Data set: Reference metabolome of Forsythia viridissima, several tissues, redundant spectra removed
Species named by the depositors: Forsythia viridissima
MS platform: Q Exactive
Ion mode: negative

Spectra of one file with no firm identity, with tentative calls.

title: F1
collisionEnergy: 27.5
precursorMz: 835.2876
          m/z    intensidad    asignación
      59.0138             9     C2H3O2-
      65.0396            29       C5H5-
      69.0344             5      C4H5O-
      71.0138            25     C3H3O2-
      85.0295             7     C4H5O2-
      93.0346             6      C6H5O-
      99.0087             4     C4H3O3-
     101.0244             9     C4H5O3-
     115.0036            14     C4H3O4-
     121.0659            15      C8H9O-
     139.0401            52     C7H7O3-
     161.0246             4     C9H5O3-
     165.0557            14     C9H9O3-
     183.0661             9    C9H11O4-
     209.0454             9    C10H9O5-
     329.1608             6   C16H25O7-
     347.1708            10   C16H27O8-
     719.2760           100
     720.2790            20
Annotation: Best ion formula, uncertain: C36H51O22-. Estimated probability 0.82.

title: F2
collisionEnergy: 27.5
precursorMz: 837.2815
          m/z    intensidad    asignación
      59.0138            12     C2H3O2-
     133.0295            26     C8H5O2-
     135.0452             7     C8H7O2-
     161.0243           100     C9H5O3-
     162.0277             5
     179.0350             5     C9H7O4-
     481.1709            96
     482.1745            11
Annotation: Best ion formula, uncertain: C39H49O20-. Estimated probability 0.79.

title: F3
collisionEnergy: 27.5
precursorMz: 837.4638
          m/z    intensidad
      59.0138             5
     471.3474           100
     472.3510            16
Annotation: Ion C44H69O15-, likely [M-H]- of C44H70O15; structure open.

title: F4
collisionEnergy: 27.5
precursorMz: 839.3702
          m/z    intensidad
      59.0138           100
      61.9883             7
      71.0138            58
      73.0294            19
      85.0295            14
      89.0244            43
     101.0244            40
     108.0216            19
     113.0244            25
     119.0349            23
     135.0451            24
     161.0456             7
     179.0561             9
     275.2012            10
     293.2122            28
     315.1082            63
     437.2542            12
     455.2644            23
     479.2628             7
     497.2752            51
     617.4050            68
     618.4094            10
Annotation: Fragments with one fitting formula: 113.0244 C5H5O3-, 101.0244 C4H5O3-, 89.0244 C3H5O3-, 85.0295 C4H5O2-, 73.0294 C3H5O2-, 71.0138 C3H3O2-, 59.0138 C2H3O2-. Possible markers: 113.0244 (hexuronic acid or hexose fragment), 89.0244 (lactate). No formula scored well. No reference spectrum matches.

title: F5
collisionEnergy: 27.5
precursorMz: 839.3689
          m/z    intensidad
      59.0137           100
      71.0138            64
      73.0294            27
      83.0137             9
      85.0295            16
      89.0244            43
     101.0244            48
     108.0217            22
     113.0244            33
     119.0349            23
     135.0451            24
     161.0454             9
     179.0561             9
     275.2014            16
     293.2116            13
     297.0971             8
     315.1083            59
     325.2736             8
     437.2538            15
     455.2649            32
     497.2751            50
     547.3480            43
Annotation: Fragments with one fitting formula: 113.0244 C5H5O3-, 101.0244 C4H5O3-, 89.0244 C3H5O3-, 85.0295 C4H5O2-, 83.0137 C4H3O2-, 73.0294 C3H5O2-, 71.0138 C3H3O2-, 59.0137 C2H3O2-. Possible markers: 113.0244 (hexuronic acid or hexose fragment), 89.0244 (lactate). No formula scored well. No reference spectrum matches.

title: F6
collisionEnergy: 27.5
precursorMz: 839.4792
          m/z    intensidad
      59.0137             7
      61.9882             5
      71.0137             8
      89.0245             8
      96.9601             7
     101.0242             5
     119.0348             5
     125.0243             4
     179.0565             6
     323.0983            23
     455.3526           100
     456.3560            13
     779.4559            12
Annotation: Best ion formula, uncertain: C44H71O15-.

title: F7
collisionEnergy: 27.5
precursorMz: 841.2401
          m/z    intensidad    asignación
      59.0137             5     C2H3O2-
      85.0294             7     C4H5O2-
     133.0295            10     C8H5O2-
     135.0451            21     C8H7O2-
     161.0242            38     C9H5O3-
     177.0554             4    C10H9O3-
     179.0348            19     C9H7O4-
     191.0559           100    C7H11O6-
     203.0349            16    C11H7O4-
     353.0873            15
     427.1240             4
     487.1453            43  C21H27O13-
     488.1486             5
Annotation: Best ion formula, uncertain: C37H45O22-. Estimated probability 0.85.

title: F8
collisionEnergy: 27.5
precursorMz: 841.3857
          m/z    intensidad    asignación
      59.0137           100     C2H3O2-
      61.9882            12
      71.0138            76     C3H3O2-
      73.0294            19     C3H5O2-
      85.0295            22     C4H5O2-
      89.0244            56     C3H5O3-
      96.9599            11
     101.0243            49     C4H5O3-
     108.0217            28    C6H4O2-•
     113.0244            40     C5H5O3-
     119.0349            33     C4H7O4-
     135.0452            30     C8H7O2-
     161.0453             9     C6H9O5-
     179.0560            12    C6H11O6-
     277.2169            18
     295.2274            10
     297.0966            11
     315.1082            79
     439.2688            26
     457.2800            44
     481.2812            11   C26H41O8-
     499.2904            58
Annotation: Best ion formula, uncertain: C41H61O18-. Estimated probability 0.82.
